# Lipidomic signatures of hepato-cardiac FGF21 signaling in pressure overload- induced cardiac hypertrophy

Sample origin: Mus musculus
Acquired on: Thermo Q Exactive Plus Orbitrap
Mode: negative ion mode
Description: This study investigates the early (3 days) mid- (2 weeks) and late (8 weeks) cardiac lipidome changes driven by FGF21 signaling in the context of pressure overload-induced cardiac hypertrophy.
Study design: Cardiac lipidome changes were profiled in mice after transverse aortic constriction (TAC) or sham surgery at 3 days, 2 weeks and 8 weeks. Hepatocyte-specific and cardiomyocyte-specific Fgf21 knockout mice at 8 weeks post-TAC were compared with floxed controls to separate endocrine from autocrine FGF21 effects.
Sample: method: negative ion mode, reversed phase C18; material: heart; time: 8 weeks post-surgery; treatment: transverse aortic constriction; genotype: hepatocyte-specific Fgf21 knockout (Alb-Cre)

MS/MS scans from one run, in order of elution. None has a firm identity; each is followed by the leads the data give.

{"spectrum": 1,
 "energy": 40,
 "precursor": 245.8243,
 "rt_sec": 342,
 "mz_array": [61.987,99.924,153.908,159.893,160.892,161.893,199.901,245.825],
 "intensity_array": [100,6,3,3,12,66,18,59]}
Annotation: Reads as inorganic or metal-containing ion. The spectrum may be mixed.

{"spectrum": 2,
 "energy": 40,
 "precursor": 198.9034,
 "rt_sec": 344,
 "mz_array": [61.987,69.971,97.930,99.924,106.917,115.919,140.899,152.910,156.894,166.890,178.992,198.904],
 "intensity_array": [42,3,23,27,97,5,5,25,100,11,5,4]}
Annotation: Reads as inorganic or metal-containing ion. The spectrum may be mixed.

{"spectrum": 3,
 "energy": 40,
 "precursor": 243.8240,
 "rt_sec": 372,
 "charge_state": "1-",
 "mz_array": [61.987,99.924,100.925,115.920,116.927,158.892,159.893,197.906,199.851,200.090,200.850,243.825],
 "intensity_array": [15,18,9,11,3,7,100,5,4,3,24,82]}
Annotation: Reads as inorganic or metal-containing ion.

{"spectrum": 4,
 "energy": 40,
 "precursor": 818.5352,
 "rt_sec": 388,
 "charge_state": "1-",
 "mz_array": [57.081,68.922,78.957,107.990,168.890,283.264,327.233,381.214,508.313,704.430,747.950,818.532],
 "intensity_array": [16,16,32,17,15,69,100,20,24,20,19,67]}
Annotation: Best ion formula, uncertain: C46H77NO9P-. This ion alone may not settle the call.
Peaks:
818.532 C46H77NO9P- (precursor)
704.430 C39H63NO8P-
327.233 C22H31O2-
283.264 C18H35O2-

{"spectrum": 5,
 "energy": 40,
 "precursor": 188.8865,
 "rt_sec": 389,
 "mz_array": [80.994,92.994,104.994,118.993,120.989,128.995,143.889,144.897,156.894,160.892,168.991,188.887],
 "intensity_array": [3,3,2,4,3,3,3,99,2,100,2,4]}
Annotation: Reads as inorganic or metal-containing ion.

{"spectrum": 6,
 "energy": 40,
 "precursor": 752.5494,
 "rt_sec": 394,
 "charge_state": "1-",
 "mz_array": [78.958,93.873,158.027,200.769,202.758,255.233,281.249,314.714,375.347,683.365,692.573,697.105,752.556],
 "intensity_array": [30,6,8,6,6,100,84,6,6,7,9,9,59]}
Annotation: Ranked ion formulas (unconfirmed): C46H74NO7- (45% of fragment height).

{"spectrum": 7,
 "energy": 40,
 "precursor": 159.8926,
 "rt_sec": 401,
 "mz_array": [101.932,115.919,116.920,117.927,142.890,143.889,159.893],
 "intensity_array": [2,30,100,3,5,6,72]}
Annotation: Reads as inorganic or metal-containing ion.

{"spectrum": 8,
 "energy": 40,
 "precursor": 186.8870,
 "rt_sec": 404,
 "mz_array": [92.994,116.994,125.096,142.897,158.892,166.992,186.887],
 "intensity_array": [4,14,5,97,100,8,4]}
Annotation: Reads as inorganic or metal-containing ion.
